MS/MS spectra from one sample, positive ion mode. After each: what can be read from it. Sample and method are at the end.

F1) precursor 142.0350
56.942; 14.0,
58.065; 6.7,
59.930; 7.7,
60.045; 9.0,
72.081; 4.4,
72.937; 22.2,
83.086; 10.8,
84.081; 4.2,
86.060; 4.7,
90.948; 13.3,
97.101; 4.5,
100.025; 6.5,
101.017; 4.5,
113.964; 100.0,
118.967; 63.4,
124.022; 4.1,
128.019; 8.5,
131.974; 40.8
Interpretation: Unassigned. Eluted at 164 s.

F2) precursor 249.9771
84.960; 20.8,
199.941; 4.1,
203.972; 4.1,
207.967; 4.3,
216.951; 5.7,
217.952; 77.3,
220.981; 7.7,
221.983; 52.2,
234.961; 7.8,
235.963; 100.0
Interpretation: Reads as inorganic or metal-containing ion. Eluted at 104 s.

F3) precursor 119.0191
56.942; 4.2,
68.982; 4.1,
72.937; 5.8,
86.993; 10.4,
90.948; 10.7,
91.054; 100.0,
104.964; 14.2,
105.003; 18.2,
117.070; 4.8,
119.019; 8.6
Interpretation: Probably not a sample metabolite as such: magnesium adduct ion, MgC2H7O4+. This scan alone may not settle the call. Eluted at 136 s.

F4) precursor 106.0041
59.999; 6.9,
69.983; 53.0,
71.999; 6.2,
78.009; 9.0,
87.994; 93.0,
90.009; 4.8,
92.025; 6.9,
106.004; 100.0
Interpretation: Neutral losses: H2O to 87.994, 2 H2O to 69.983. Eluted at 101 s.

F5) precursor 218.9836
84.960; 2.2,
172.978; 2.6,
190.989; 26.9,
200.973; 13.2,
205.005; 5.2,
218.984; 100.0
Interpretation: Neutral losses: H2O to 200.973, CO to 190.989. Best ion formula, uncertain: C7H4N2NaO3S+. This spectrum alone may not be enough to confirm it. Eluted at 98 s.

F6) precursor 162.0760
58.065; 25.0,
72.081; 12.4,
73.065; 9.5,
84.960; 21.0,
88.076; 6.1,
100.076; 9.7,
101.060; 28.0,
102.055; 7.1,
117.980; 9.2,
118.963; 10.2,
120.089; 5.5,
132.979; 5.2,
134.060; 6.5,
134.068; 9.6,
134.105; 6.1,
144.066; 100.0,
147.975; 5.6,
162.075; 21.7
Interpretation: Neutral losses: H2O to 144.066. Small ions: 144.066 C6H10NO3+, 101.060 C5H9O2+, 100.076 C5H10NO+, 72.081 C4H10N+, 58.065 C3H8N+. Candidate ion formulas, none certain: C6H12NO4+ 0.93. Top candidate: [M+H]+ of C6H11NO4. Eluted at 190 s.

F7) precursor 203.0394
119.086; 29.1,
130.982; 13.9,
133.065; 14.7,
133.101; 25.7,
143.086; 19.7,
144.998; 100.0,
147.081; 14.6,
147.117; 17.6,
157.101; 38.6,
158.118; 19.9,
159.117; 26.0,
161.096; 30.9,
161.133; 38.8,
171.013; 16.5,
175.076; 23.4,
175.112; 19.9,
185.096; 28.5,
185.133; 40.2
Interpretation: Neutral losses: CH4O to 171.013. Eluted at 178 s.

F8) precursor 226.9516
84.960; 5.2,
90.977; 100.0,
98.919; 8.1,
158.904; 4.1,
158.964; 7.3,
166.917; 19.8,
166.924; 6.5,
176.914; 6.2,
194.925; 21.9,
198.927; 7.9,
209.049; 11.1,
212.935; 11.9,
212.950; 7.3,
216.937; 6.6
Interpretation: Reads as inorganic or metal-containing ion. Eluted at 113 s.

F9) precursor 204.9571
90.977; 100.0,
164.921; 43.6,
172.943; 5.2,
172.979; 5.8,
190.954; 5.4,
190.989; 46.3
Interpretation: Reads as inorganic or metal-containing ion. Eluted at 112 s.

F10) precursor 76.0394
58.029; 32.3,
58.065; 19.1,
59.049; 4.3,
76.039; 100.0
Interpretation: Neutral losses: H2O to 58.029. [M+H]+ of C2H5NO2; best candidate, uncertain: Glycine, NCC(=O)O. Eluted at 126 s.
Ranked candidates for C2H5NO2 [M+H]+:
  0.51 Glycine, NCC(=O)O
  0.03 2-hydroxyacetamide, NC(=O)CO
  0.46 something else

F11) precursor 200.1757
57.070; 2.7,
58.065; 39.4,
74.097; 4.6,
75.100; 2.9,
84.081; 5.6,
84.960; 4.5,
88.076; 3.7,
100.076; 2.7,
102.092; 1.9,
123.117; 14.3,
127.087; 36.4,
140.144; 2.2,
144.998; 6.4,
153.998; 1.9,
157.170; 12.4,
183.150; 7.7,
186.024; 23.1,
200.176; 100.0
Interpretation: Neutral losses: NH3 to 183.150, HNCO to 157.170. Likely formula C10H21N3O ([M+H]+, ion C10H22N3O+). Eluted at 143 s.
Ranked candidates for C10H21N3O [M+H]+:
  0.20 (2,2,6,6-tetramethylpiperidin-4-yl)urea, CC1(C)CC(NC(N)=O)CC(C)(C)N1
  0.13 Diethylcarbamazine, CCN(CC)C(=O)N1CCN(C)CC1
  0.67 something else

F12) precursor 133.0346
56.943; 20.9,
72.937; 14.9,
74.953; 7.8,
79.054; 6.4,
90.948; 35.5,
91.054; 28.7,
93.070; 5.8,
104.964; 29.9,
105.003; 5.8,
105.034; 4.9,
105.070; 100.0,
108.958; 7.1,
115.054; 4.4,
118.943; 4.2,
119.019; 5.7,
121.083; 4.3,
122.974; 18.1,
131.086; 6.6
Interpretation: No annotation. Eluted at 204 s.

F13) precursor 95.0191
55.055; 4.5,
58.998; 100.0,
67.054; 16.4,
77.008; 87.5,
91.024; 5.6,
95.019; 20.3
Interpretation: Neutral losses: H2O to 77.008, 2 H2O to 58.998. Eluted at 103 s.

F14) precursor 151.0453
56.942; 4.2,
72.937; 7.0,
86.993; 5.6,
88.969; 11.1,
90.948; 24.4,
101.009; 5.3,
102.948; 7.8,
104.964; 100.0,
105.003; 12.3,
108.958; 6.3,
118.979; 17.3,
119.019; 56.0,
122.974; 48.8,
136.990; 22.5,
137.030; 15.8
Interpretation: Neutral losses: CH4O to 119.019, C2H6O to 105.003. Eluted at 142 s.

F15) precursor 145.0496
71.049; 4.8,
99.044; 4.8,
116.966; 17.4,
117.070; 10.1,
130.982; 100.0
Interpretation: Peaks explained: 99.044 C5H7O2+, 71.049 C4H7O+. Best ion formula, uncertain: C6H9O4+. Eluted at 225 s.

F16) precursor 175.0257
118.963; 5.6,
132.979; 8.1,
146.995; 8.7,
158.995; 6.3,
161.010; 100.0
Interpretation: Probably not a sample metabolite as such: calcium adduct ion, CaC3H12O4Na+. Eluted at 135 s.

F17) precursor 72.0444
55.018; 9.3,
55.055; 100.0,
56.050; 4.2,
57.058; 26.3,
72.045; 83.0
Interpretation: Best ion formula, uncertain: C3H6NO+. Eluted at 139 s.

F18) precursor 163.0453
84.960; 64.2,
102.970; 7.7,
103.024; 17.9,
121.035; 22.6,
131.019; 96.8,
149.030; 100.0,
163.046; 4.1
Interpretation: Neutral losses: CH4O to 131.019, C2H2O to 121.035, C2H4O2 to 103.024. Eluted at 97 s.

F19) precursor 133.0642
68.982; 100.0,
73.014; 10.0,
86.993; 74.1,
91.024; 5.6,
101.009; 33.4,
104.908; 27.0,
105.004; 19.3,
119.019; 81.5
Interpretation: Best ion formula, uncertain: C9H9O+. Possibly formed in the source. Some main peaks are unassigned, so the spectrum may be mixed. Eluted at 102 s.

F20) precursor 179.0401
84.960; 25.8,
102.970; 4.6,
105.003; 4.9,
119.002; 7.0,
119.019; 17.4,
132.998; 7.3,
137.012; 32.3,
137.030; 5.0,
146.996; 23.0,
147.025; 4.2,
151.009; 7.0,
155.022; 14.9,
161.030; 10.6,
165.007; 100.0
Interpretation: Neutral losses: H2O to 161.030, C2H4O2 to 119.019. Eluted at 97 s.

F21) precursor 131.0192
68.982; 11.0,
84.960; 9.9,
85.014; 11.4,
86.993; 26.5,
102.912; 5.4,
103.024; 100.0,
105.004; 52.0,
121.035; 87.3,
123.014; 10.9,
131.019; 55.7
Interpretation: Probably not a sample metabolite as such: magnesium adduct ion, MgC3H7O4+. Eluted at 97 s.

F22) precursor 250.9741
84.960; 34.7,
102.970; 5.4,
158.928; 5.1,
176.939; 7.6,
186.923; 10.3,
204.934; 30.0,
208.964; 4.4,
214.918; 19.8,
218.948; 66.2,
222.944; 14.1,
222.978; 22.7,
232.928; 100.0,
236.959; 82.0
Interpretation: Reads as inorganic or metal-containing ion. Eluted at 101 s.

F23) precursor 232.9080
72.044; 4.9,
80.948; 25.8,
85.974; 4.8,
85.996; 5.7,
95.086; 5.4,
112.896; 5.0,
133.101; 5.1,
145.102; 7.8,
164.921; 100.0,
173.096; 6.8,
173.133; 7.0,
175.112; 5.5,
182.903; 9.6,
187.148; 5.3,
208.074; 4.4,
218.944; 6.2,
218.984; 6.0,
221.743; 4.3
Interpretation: Reads as inorganic or metal-containing ion. This scan alone may not settle the call. Eluted at 113 s.

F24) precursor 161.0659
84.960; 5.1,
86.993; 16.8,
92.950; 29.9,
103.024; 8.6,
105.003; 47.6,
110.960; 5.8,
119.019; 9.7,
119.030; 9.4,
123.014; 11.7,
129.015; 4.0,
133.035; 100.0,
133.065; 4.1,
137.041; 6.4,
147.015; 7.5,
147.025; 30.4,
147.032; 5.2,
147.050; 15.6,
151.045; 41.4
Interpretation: Neutral losses: C2H4 to 133.035, C4H8 to 105.003. Eluted at 102 s.

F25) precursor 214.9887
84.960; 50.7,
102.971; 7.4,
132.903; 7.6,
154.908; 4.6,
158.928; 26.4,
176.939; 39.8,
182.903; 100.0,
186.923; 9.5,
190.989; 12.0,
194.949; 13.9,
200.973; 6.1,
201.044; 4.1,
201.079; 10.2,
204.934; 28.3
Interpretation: Reads as inorganic or metal-containing ion. Eluted at 107 s.

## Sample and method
Instrument: Q Exactive HF
Sample: setting: river, Luxembourg monitoring; method: LC-HRMS Q Exactive HF, positive mode; extract: solid-phase extraction (HLB disk), acetonitrile/water 10:90; material: river surface water
Title: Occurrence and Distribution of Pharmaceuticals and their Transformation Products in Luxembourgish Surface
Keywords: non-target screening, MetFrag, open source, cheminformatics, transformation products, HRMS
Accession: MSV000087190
